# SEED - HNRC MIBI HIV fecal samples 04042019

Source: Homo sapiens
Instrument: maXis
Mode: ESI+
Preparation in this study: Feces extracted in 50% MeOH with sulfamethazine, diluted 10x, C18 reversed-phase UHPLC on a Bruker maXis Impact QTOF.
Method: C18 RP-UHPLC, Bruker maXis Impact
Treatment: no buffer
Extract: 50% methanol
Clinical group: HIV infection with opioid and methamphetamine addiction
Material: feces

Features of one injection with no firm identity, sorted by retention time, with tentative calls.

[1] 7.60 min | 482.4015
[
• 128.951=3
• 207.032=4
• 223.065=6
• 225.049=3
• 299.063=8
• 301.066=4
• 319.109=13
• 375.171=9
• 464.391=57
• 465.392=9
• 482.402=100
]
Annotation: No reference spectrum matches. Tentative formulas, best first: C32H52NO2+ 0.71. Top candidate: [M+H]+ of C32H51NO2. Losses from the precursor: H2O to 464.391.

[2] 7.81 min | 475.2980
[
• 147.116=7 [C11H15+]
• 175.016=4 [C6H8O4P+]
• 251.049=100
• 252.054=10
• 307.110=90 [C16H20O4P+ (C12H24 lost)]
• 308.111=17
• 363.173=88 [C20H28O4P+ (C8H16 lost)]
• 364.176=19
• 419.231=7
]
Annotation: C28H44O4P+; most likely C28H43O4P as [M+H]+. No structure assigned. Likely class: Organic phosphoric acids and derivatives. (p = 0.90).
Ranked candidates for C28H43O4P [M+H]+: bis(2,4-ditert-butylphenyl) hydrogen phosphate, CC(C)(C)c1ccc(OP(=O)(O)Oc2ccc(C(C)(C)C)cc2C(C)(C)C)c(C(C)(C)C)c1, p=0.30; bis(2,6-ditert-butylphenyl) hydrogen phosphate, CC(C)(C)c1cccc(C(C)(C)C)c1OP(=O)(O)Oc1c(C(C)(C)C)cccc1C(C)(C)C, p=0.07; CC(C)(C)CC(C)(C)c1ccc(OP(=O)(O)Oc2ccc(C(C)(C)CC(C)(C)C)cc2)cc1, p=0.04; bis(3,5-ditert-butylphenyl) hydrogen phosphate, CC(C)(C)c1cc(OP(=O)(O)Oc2cc(C(C)(C)C)cc(C(C)(C)C)c2)cc(C(C)(C)C)c1, p=0.03; other, p=0.56

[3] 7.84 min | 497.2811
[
• 235.053=9
• 385.164=6
• 441.218=33 [C24H35NaO4P+ (C4H8 lost)]
• 497.279=100 [precursor]
]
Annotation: C28H43NaO4P+; most likely C28H43O4P as [M+Na]+. No structure assigned. Another ion of the same compound would help confirm this. (p = 0.82)

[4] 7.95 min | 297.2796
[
• 67.054=11 [C5H7+]
• 69.070=35 [C5H9+]
• 79.054=26 [C6H7+]
• 81.071=33 [C6H9+]
• 83.086=54 [C6H11+]
• 91.054=12 [C7H7+]
• 93.070=59 [C7H9+]
• 95.086=65 [C7H11+]
• 97.065=48 [C6H9O+]
• 97.101=60 [C7H13+]
• 107.086=69 [C8H11+ (C11H26O2 lost)]
• 109.101=37 [C8H13+ (C11H24O2 lost)]
• 111.082=26 [C7H11O+ (C12H26O lost)]
• 111.117=24 [C8H15+ (C11H22O2 lost)]
• 121.101=100 [C9H13+ (C10H24O2 lost)]
• 122.105=11
• 123.117=13 [C9H15+ (C10H22O2 lost)]
• 125.097=13 [C8H13O+ (C11H24O lost)]
• 135.117=98 [C10H15+ (C9H22O2 lost)]
• 139.111=16 [C9H15O+ (C10H22O lost)]
• 149.132=68 [C11H17+ (C8H20O2 lost)]
• 150.137=12
• 153.127=11 [C10H17O+ (C9H20O lost)]
• 163.149=37 [C12H19+ (C7H18O2 lost)]
• 177.163=20
• 191.180=18
• 247.242=36 [C18H31+ (CH6O2 lost)]
• 265.254=16 [C18H33O+ (CH4O lost)]
]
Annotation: C19H37O2+; most likely C19H36O2 as [M+H]+. No structure assigned. Likely class: Fatty Acyls. (p = 0.83)

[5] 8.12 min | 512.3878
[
• 109.098=5
• 128.954=5
• 135.118=8 [C10H15+]
• 142.026=100 [C2H9NO4P+]
• 149.134=5 [C11H17+]
• 161.132=7 [C12H17+]
• 287.272=4 [C21H35+]
• 335.258=11
• 369.351=14 [C27H45+ (C2H10NO4P lost)]
• 510.436=7
]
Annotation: C29H55NO4P+; most likely C29H54NO4P as [M+H]+. No structure assigned. Likely class: Steroids and steroid derivatives. (p = 0.80).
Ranked candidates for C29H54NO4P [M+H]+: CC(C)CCCC(C)C1CCC2C3CCC4CC(OP(=O)(O)OCCN)CCC4(C)C3CCC12C (in silico), p=0.16; other, p=0.84

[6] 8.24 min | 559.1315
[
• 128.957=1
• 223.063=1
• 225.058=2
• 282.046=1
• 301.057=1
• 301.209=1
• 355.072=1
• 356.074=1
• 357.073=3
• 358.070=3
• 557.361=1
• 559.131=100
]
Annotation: Likely siloxane background ion. This scan alone may not settle the call. (p = 0.93)

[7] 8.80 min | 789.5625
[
• 284.813=3
• 397.274=7 [C26H37O3+]
• 415.280=3 [C24H40NaO4+]
• 479.327=3
• 630.422=4
• 789.566=100 [precursor]
]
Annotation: C48H78NaO7+; most likely C48H78O7 as [M+Na]+. No structure assigned. Likely class: Steroids and steroid derivatives. This scan alone may not settle the call. (p = 0.74).
Ranked candidates for C48H78O7 [M+Na]+: CC(CCC(=O)O)C1CCC2C3C(O)CC4CC(OC(=O)CCC(C)C5CCC6C7CCC8CC(O)CCC8(C)C7CC(O)C56C)CCC4(C)C3CCC12C, p=0.21; CC(CCC(=O)OC1CCC2(C)C(C1)CC(O)C1C2CCC2(C)C(C(C)CCC(=O)O)CCC12)C1CCC2C3C(O)CC4CC(O)CCC4(C)C3CCC12C, p=0.09; CC(CCC(=O)OC1CC2CC(O)CCC2(C)C2CCC3(C)C(C(C)CCC(=O)O)CCC3C12)C1CCC2C3C(O)CC4CC(O)CCC4(C)C3CCC12C, p=0.05; CC(CCC(=O)OC(=O)CCC(C)C1CCC2C3C(O)CC4CC(O)CCC4(C)C3CCC12C)C1CCC2C3C(O)CC4CC(O)CCC4(C)C3CCC12C, p=0.03; CC(CCC(=O)OC1CCC2(C)C(CCC3C2CC(O)C2(C)C(C(C)CCC(=O)O)CCC32)C1)C1CCC2C3CCC4CC(O)CCC4(C)C3CC(O)C12C, p=0.03; other, p=0.59

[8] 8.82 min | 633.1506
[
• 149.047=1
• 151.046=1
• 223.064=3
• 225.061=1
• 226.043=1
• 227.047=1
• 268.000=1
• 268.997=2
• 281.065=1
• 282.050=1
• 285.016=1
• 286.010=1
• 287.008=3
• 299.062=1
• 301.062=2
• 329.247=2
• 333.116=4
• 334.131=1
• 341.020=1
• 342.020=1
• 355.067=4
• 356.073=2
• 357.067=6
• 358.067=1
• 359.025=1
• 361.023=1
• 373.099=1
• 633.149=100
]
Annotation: Likely siloxane background ion. This scan alone may not settle the call. (p = 0.93)

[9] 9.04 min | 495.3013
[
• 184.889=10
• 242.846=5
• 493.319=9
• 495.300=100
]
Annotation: Best ion formula, uncertain: C33H39N2O2+.

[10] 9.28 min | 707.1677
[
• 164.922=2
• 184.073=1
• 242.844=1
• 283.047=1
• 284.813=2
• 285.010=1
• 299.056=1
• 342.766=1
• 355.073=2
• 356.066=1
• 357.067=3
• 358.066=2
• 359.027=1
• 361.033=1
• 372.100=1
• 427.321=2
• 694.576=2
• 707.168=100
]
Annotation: Likely siloxane background ion. This scan alone may not settle the call. (p = 0.93)

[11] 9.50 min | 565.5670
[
• 281.295=20 [C18H37N2+]
• 282.280=100 [C18H36NO+]
• 283.283=24
• 299.307=26 [C18H39N2O+]
• 300.310=4
• 309.327=17 [C20H41N2+]
• 310.312=99 [C20H40NO+]
• 311.315=21
• 327.338=24 [C20H43N2O+]
• 328.340=5
• 565.569=7 [precursor]
]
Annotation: Likely N-[2-(hexadecanoylamino)ethyl]octadecanamide, CCCCCCCCCCCCCCCCCC(=O)NCCNC(=O)CCCCCCCCCCCCCCC or a close isomer (C36H72N2O2, [M+H]+). Likely class: Fatty Acyls. (p = 0.73).
Ranked candidates for C36H72N2O2 [M+H]+: N-[2-(hexadecanoylamino)ethyl]octadecanamide, CCCCCCCCCCCCCCCCCC(=O)NCCNC(=O)CCCCCCCCCCCCCCC, p=0.73; other, p=0.27

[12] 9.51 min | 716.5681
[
• 252.268=23 [C17H34N+]
• 264.270=100 [C18H34N+]
• 265.272=21
• 272.258=4 [C16H34NO2+]
• 282.276=8
• 506.489=10
• 518.492=21 [C34H64NO2+ (C6H14O7 lost)]
• 519.501=12
• 536.505=20 [C34H66NO3+ (C6H12O6 lost)]
• 695.574=6
• 696.594=13
• 697.601=6
• 698.562=4
• 713.443=5
• 714.437=4
]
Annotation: Probably HexCer 34:1;O3, C40H77NO9, as [M+H]+. (p = 0.70)

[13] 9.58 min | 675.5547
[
• 109.101=4 [C8H13+]
• 195.136=4
• 201.165=4 [C15H21+]
• 247.169=5 [C16H23O2+]
• 247.244=5
• 261.186=7 [C17H25O2+]
• 265.255=4
• 275.204=8
• 283.267=5
• 311.271=5
• 339.268=11 [C24H35O+]
• 340.273=7
• 357.279=100 [C24H37O2+]
• 358.282=25
• 359.285=5
• 536.502=9
• 538.521=9
]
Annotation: C42H75O6+; most likely C42H74O6 as [M+H]+. No structure assigned. This scan alone may not settle the call. (p = 0.78).
Ranked candidates for C42H74O6 [M+H]+: CCCCCCC(O)CCCCCCCCCCC(=O)OC1CCC2(C)C(C1)CC(O)C1C2CCC2(C)C(C(C)CCC(=O)O)CCC12 (in silico), p=0.11; CCCCCCCCCCCCCCCCCC(=O)OC1CCC2(C)C(C1)CC(O)C1C2CC(O)C2(C)C(C(C)CCC(=O)O)CCC12, p=0.04; other, p=0.85

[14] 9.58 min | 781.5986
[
• 235.169=5 [C15H23O2+]
• 339.270=8
• 357.279=46 [C24H37O2+]
• 358.283=14
• 371.295=100 [C25H39O2+]
• 372.299=29
• 373.305=5
• 727.562=5
]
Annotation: C49H81O7+; most likely C49H80O7 as [M+H]+. No structure assigned. Likely class: Steroids and steroid derivatives. (p = 0.74).
Ranked candidates for C49H80O7 [M+H]+: COC(=O)CCC(C)C1CCC2C3C(O)CC4CC(OC(=O)CCC(C)C5CCC6C7C(O)CC8CC(O)CCC8(C)C7CCC56C)CCC4(C)C3CCC12C (in silico), p=0.07; CCCC(C)C1CCC2C3C(C(=O)OC4CCC5(C)C(CCC6C5CC(O)C5(C)C(C(C)CCC(=O)O)CCC65)C4)CC4CC(O)CCC4(C)C3CC(O)C12C, p=0.04; CC(CCC(=O)OC1CCC2(C)C(C1)CC(O)C1C2CCC2(C)C1CCC2(C)C(C)CCC(=O)O)C1CCC2C3C(O)CC4CC(O)CCC4(C)C3CCC12C, p=0.03; other, p=0.86

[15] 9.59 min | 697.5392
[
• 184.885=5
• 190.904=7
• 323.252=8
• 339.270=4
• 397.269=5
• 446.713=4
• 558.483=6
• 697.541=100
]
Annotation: Best ion formula, uncertain: C44H73O6+. This scan alone may not settle the call.

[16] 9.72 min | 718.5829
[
• 266.287=15
• 272.258=8 [C16H34NO2+]
• 284.295=24 [C18H38NO+]
• 341.284=5 [C24H37O+]
• 416.314=14
• 417.320=6
• 520.505=11
• 538.521=100 [C34H68NO3+ (C6H12O6 lost)]
• 539.525=49
• 540.521=7
• 556.528=25 [C34H70NO4+ (C6H10O5 lost)]
• 557.538=16
• 696.595=5
• 697.595=45
• 698.600=16
]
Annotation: A weak lead: HexCer 34:0;O3, C40H79NO9, [M+H]+. This scan alone may not settle the call. (p = 0.53)

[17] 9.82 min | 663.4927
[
• 80.948=1
• 90.976=1
• 109.103=1
• 128.030=3
• 226.952=2
• 284.816=2
• 334.238=3 [C20H32NO3+]
• 421.267=16 [C21H38N2NaO5+]
• 422.274=3
• 429.331=2 [C21H46N2NaO5+]
• 558.459=1
• 576.464=14 [C35H62NO5+ (CH6NNaO2 lost)]
• 577.465=4
• 602.486=2
• 645.487=3
• 646.487=2 [C36H67N2NaO6+•]
• 661.509=1
• 663.491=100 [precursor]
]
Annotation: Tentatively Topostin D (D640), CCCCCCCCCCCCCC(CC(=O)NCC(=O)NC(CO)C(=O)O)OC(=O)CCCCCCCCCCCC(C)C or a related isomer (C36H68N2O7, [M+Na]+). Likely class: Carboxylic acids and derivatives. This scan alone may not settle the call. (p = 0.50).
Ranked candidates for C36H68N2O7 [M+Na]+: CC(C)CCCCCCCCCCCC(=O)OC(CCCCCCCCCCC(C)C)CC(=O)NCC(=O)NC(CO)C(=O)O, p=0.28; NAGlySer 15:0/16:0, CCCCCCCCCCCCCCC(=O)OC(CCCCCCCC)CCCCCCC(=O)NCC(=O)NC(CO)C(=O)O, p=0.13; Topostin D (D640), CCCCCCCCCCCCCC(CC(=O)NCC(=O)NC(CO)C(=O)O)OC(=O)CCCCCCCCCCCC(C)C, p=0.10; other, p=0.49

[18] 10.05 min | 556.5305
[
• 109.101=5 [C8H13+]
• 219.213=6
• 240.269=5 [C16H34N+]
• 252.269=23 [C17H34N+]
• 253.275=4
• 254.247=12 [C16H32NO+]
• 254.283=4 [C17H36N+]
• 266.286=26
• 267.288=9
• 268.265=5
• 270.279=27 [C17H36NO+]
• 271.285=6
• 272.261=4
• 284.295=59 [C18H38NO+]
• 285.297=9
• 294.276=4
• 298.313=6
• 312.288=5
• 502.492=4
• 520.509=49 [C34H66NO2+ (2 H2O lost)]
• 521.513=17
• 536.509=5
• 538.520=100 [C34H68NO3+ (H2O lost)]
• 539.521=42
• 540.523=9
• 556.530=8 [precursor]
]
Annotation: Probably Cer 34:0;O3, C34H69NO4, as [M+H]+. (p = 0.84)

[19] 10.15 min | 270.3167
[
• 158.191=5 [C10H24N+ (C8H16 lost)]
• 184.208=5
• 186.223=38 [C12H28N+ (C6H12 lost)]
• 187.226=12
• 196.111=3
• 254.250=5
• 270.317=100 [precursor]
]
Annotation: The ion is C18H40N+. This scan alone may not settle the call. (p = 0.90)
